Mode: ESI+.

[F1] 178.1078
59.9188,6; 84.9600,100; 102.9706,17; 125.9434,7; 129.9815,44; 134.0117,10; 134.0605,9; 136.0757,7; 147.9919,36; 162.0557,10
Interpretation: Tentative composition C7H16NO4+. Much of the strong signal is not assigned to this ion. Elutes at 5.6 min.

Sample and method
MS platform: Q Exactive
Preparation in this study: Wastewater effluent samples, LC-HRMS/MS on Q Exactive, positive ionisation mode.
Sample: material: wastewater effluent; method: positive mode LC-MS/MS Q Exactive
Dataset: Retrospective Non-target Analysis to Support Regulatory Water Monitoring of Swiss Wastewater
